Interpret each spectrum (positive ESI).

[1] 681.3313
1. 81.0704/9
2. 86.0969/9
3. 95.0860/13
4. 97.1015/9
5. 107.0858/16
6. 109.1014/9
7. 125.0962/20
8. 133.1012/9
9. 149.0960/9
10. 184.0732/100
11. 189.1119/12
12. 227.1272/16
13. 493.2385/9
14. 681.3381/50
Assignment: By mass alone: 109.1014 C8H13+, 107.0858 C8H11+, 97.1015 C7H13+, 95.0860 C7H11+, 86.0969 C5H12N+, 81.0704 C6H9+. Formula: undetermined. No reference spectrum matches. Retention 4.9 min.

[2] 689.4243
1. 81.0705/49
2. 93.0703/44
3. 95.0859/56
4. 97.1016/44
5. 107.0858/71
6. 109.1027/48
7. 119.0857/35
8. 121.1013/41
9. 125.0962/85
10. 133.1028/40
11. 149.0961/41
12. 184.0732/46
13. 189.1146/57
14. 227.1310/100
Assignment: By mass alone: 119.0857 C9H11+, 107.0858 C8H11+, 97.1016 C7H13+, 95.0859 C7H11+, 93.0703 C7H9+, 81.0705 C6H9+. Formula: undetermined. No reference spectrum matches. Retention 4.9 min.

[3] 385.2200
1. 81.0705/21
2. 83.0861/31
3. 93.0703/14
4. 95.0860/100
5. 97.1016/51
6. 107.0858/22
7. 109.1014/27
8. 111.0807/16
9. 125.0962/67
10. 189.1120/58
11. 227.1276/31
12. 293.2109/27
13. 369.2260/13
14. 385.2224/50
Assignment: Best ion formula, uncertain: C20H33O7+. A better scan would help confirm this. Estimated probability 0.65. Retention 4.9 min.
Annotated peaks: 81.0705 = C6H9+; 83.0861 = C6H11+; 93.0703 = C7H9+; 95.0860 = C7H11+; 97.1016 = C7H13+; 107.0858 = C8H11+; 109.1014 = C8H13+; 111.0807 = C7H11O+; 189.1120 = C9H17O4+ (loss of C11H16O3); 227.1276 = C12H19O4+ (loss of C8H14O3); 293.2109 = C18H29O3+ (loss of C2H4O4); 385.2224 = precursor

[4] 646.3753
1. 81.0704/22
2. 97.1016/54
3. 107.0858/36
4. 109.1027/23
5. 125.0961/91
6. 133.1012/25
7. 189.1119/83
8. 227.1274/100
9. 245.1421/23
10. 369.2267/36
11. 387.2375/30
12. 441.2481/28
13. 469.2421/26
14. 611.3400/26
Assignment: Precursor loses H2O + NH3 to 611.3400. By mass alone: 107.0858 C8H11+, 97.1016 C7H13+, 81.0704 C6H9+. Formula: undetermined. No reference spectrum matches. Retention 4.9 min.

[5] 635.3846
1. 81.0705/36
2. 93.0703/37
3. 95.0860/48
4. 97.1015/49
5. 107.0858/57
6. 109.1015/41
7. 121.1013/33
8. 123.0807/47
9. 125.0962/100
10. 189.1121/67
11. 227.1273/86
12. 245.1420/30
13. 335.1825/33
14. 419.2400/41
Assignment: By mass alone: 109.1015 C8H13+, 107.0858 C8H11+, 97.1015 C7H13+, 95.0860 C7H11+, 93.0703 C7H9+, 81.0705 C6H9+. Formula: undetermined. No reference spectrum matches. Retention 4.9 min.

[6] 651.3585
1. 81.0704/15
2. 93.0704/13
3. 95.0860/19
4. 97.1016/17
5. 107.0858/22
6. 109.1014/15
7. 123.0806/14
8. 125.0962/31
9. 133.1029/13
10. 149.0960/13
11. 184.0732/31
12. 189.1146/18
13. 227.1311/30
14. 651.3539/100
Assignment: By mass alone: 109.1014 C8H13+, 107.0858 C8H11+, 97.1016 C7H13+, 95.0860 C7H11+, 93.0704 C7H9+, 81.0704 C6H9+. Formula: undetermined. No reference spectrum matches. Retention 4.9 min.

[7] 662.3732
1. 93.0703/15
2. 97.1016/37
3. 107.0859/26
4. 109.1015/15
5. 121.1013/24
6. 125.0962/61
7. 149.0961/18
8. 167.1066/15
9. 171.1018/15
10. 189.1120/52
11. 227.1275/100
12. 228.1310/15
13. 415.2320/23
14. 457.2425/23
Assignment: Best ion formula, uncertain: C32H56NO13+. A better scan would help confirm this. Estimated probability 0.71. Retention 4.9 min.
Annotated peaks: 93.0703 = C7H9+; 97.1016 = C7H13+; 107.0859 = C8H11+; 109.1015 = C8H13+; 167.1066 = C10H15O2+; 171.1018 = C9H15O3+; 189.1120 = C9H17O4+; 227.1275 = C12H19O4+; 415.2320 = C21H35O8+; 457.2425 = C23H37O9+

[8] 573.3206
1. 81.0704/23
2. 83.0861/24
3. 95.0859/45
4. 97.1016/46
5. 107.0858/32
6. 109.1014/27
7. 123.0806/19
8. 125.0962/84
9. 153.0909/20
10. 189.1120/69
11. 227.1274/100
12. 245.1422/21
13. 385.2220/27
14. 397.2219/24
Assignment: By mass alone: 109.1014 C8H13+, 107.0858 C8H11+, 97.1016 C7H13+, 95.0859 C7H11+, 83.0861 C6H11+, 81.0704 C6H9+. Formula: undetermined. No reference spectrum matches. Retention 4.9 min.

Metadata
Listed for the study as a whole: Homo sapiens, environmental samples
Acquired on: Orbitrap (Q-Exactive)
Preparation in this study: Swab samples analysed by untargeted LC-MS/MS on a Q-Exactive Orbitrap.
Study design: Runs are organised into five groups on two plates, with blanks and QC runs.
Run details: material: swab
